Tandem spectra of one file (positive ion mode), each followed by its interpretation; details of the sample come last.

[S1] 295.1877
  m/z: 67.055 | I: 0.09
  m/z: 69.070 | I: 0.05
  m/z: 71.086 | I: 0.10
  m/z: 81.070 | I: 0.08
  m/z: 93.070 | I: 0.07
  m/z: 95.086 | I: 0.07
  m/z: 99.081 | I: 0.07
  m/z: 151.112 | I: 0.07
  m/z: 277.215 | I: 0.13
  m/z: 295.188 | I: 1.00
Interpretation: Fragments with one fitting formula: 81.070 C6H9+, 71.086 C5H11+, 67.055 C5H7+. No confident formula. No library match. tR 4.0 min.

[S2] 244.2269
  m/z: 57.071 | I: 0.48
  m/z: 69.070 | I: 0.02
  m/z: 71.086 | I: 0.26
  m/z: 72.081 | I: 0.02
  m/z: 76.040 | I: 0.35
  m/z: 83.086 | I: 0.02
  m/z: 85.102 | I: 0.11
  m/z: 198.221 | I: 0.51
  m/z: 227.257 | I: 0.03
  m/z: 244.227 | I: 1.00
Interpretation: Precursor loses CH2O2 to 198.221. [M+H]+ of C14H29NO2; probably 2-(dodecylamino)acetic acid, CCCCCCCCCCCCNCC(=O)O or a near isomer. Likely class: Carboxylic acids and derivatives. tR 4.1 min.
Structure candidates for C14H29NO2 [M+H]+, most likely first: 2-(dodecylamino)acetic acid, CCCCCCCCCCCCNCC(=O)O: 0.81; none of these: 0.19

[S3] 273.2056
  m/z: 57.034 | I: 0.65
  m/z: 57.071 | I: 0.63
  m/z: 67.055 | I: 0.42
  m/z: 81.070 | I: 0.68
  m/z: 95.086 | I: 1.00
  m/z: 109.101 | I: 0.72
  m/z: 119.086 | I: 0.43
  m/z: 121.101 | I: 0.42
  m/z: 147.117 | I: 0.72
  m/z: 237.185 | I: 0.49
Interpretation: Precursor loses 2 H2O to 237.185. Ion C15H29O4+, likely [M+H]+ of C15H28O4; structure open. tR 4.2 min.

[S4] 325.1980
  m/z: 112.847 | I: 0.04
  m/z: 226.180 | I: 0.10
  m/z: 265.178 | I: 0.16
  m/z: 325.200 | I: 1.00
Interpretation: Precursor loses C2H4O2 to 265.178. Ion formula probably C16H30NaO5+. This ion alone may not settle the call. tR 4.5 min.

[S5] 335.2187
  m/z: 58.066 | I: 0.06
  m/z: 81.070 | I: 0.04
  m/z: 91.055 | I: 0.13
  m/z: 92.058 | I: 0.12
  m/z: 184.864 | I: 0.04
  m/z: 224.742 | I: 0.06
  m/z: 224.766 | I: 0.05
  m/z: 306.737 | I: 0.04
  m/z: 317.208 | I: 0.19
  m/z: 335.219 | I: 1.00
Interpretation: Precursor loses H2O to 317.208. Ion formula C18H32NaO4+; adduct and structure open. This ion alone may not settle the call. tR 4.5 min.

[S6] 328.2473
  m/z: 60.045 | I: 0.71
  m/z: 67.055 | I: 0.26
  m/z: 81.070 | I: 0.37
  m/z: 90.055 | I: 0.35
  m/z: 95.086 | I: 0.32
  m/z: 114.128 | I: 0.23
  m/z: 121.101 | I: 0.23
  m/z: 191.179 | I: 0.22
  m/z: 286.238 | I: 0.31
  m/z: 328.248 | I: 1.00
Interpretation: Precursor loses C2H2O to 286.238. Ion formula probably C18H34NO4+. tR 4.8 min.

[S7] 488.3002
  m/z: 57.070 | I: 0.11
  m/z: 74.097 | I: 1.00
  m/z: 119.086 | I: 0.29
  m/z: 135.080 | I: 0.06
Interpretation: Fragments with one fitting formula: 135.080 C9H11O+, 119.086 C9H11+, 74.097 C4H12N+. Formula candidates: C28H42NO6+ (86% of fragment height). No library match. tR 4.9 min.

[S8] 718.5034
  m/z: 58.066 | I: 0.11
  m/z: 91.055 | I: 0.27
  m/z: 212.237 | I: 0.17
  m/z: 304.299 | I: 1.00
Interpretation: Fragments with one fitting formula: 91.055 C7H7+, 58.066 C3H8N+. No confident formula. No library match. tR 4.9 min.

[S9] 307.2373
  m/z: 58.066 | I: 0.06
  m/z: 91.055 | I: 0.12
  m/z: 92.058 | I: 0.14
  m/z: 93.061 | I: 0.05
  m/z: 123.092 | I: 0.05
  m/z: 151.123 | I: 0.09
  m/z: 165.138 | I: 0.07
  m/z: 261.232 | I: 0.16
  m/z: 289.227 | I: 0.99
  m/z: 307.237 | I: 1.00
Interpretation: Precursor loses H2O to 289.227, CH2O2 to 261.232. Ion C18H31N2O2+, likely [M+H]+ of C18H30N2O2; structure open. tR 5.0 min.

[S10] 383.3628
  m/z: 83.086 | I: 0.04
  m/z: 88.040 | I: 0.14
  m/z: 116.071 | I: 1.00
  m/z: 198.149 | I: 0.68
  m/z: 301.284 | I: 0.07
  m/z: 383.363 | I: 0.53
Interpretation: Ion C23H47N2O2+, likely [M+H]+ of C23H46N2O2; structure open. tR 5.0 min.
Structure candidates for C23H46N2O2 [M+H]+, most likely first: CCCCCCCCCCCCNCCCNC(=O)COC1CCCCC1 (in silico): 0.10; none of these: 0.90

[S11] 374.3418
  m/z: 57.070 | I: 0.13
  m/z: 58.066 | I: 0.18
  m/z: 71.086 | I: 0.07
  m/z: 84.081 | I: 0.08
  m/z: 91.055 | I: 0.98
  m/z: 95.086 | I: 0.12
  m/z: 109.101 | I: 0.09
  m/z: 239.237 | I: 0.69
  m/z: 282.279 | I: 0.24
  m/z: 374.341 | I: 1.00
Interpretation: Ion C25H44NO+, likely [M]+ of C25H44NO; structure open. Likely class: Benzene and substituted derivatives. A better scan would help confirm this. tR 5.1 min.
Structure candidates for C25H44NO [M]+, most likely first: CCCCCCCCCCCC(=O)CCCC[N+](C)(C)Cc1ccccc1 (in silico): 0.14; CCCCCCCCCCCCC(=O)CCC[N+](C)(C)Cc1ccccc1 (in silico): 0.06; none of these: 0.80

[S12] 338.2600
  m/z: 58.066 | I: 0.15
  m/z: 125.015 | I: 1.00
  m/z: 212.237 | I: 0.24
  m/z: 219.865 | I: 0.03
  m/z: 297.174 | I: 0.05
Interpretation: Ion C21H37ClN+, likely [M]+ of C21H37ClN; structure open. Likely class: Benzene and substituted derivatives. tR 5.1 min.
Structure candidates for C21H37ClN [M]+, most likely first: [chloro(phenyl)methyl]-dodecyl-dimethylazanium, CCCCCCCCCCCC[N+](C)(C)C(Cl)c1ccccc1: 0.15; (4-chlorophenyl)methyl-dodecyl-dimethylazanium, CCCCCCCCCCCC[N+](C)(C)Cc1ccc(Cl)cc1: 0.09; none of these: 0.76

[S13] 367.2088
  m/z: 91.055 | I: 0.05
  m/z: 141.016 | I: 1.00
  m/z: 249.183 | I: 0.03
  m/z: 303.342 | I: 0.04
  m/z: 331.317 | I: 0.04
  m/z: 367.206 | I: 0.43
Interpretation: Ion formula probably C18H32NaO6+. tR 5.1 min.
Structure candidates for C18H32O6 [M+Na]+, most likely first: 2-(3-carboxypropanoyloxy)tetradecanoic acid, CCCCCCCCCCCCC(OC(=O)CCC(=O)O)C(=O)O: 0.27; none of these: 0.73

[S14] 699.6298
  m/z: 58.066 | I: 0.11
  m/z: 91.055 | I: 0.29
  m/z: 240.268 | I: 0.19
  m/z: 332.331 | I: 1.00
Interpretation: Fragments with one fitting formula: 91.055 C7H7+, 58.066 C3H8N+. No confident formula. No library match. tR 5.2 min.

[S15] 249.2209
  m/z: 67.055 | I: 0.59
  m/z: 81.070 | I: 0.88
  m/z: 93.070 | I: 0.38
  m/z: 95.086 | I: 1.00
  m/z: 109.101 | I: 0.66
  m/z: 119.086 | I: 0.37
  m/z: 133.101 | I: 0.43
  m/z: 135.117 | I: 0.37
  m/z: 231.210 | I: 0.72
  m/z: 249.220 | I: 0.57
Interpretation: Precursor loses H2O to 231.210. Fragments with one fitting formula: 109.101 C8H13+, 95.086 C7H11+, 81.070 C6H9+. Formula candidates: C17H29O+ (77% of fragment height). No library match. tR 5.2 min.

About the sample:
Organism or sample type: Streptomyces sp.
Acquired on: Q Exactive HF
Title: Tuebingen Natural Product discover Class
